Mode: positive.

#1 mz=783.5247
125.000 8 C2H6O4P+
184.074 100 C5H15NO4P+
184.963 3
185.076 37
521.341 4
781.060 15
Call: Probably PC 34:6;O, C42H72NO9P, as [M+NH4]+. (p = 0.74). RT 356 s.

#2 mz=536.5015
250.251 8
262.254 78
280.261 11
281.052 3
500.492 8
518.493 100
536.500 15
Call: Precursor loses H2O to 518.493. Tentative formulas, best first: C34H66NO3+, score 0.95. The first would be C34H65NO3 as [M+H]+. If C34H66NO3+: fragment formulas: 518.493 C34H64NO2+, 262.254 C18H32N+. RT 385 s.

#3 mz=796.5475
184.074 17 C5H15NO4P+
613.470 1
639.451 3
639.482 1
697.523 3
698.527 13
737.499 1
738.518 4
744.495 1 C43H71NO7P+ loss of CH8O2
796.551 100 C44H79NO9P+ precursor
Call: Likely formula C44H78NO9P ([M+H]+, ion C44H79NO9P+). (p = 0.72). RT 308 s.

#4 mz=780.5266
184.075 6 C12H10NO+
264.268 25 C18H34N+
502.501 13 C34H64NO+
520.510 23 C34H66NO2+
538.525 4
682.560 100 C40H76NO7+ loss of H2O4S
700.569 23 C40H78NO8+ loss of SO3
720.281 23
Call: [M+H]+ of C40H77NO11S; a weak lead is CCCCCCCCCCCCCC=CC(O)C(COC1OC(CO)C(O)C(O)C1OS(=O)(=O)O)NC(=O)CCCCCCCCCCCCCCC or something close to it. Class: Sphingolipids. (p = 0.53). RT 301 s.

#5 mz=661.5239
264.269 13 C18H34N+
280.263 5 C18H34NO+
502.496 44 C34H64NO+
520.509 100 C34H66NO2+
600.478 4 C34H67NO5P+ loss of C2H7NO
643.518 16 C36H72N2O5P+ loss of H2O
661.530 69 C36H74N2O6P+ precursor
Call: Probably PE-Cer 34:1;O2, C36H73N2O6P, as [M+H]+. (p = 0.73). RT 360 s.

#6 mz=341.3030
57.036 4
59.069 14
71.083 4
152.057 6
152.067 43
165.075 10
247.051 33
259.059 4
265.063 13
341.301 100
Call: Best ion formula, uncertain: C21H41O3+. This spectrum alone may not be enough to confirm it. RT 299 s.

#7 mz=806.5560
184.073 17 C5H15NO4P+
537.344 4
550.350 3 C27H53NO8P+
621.437 3
650.440 5 C33H65NO9P+
661.463 6
665.475 3 C35H70O9P+
724.542 17
748.552 11 C40H79NO9P+ loss of C2H2O2
806.553 100 C42H81NO11P+ precursor
Call: Best ion formula, uncertain: C42H81NO11P+. (p = 0.51). RT 320 s.

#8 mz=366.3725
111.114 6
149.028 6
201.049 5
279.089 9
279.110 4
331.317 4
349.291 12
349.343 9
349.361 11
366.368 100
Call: No annotation. RT 332 s.

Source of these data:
Organism: Homo sapiens
Method: positive mode QTOF
Clinical group: healthy control
Material: fasted plasma
Study: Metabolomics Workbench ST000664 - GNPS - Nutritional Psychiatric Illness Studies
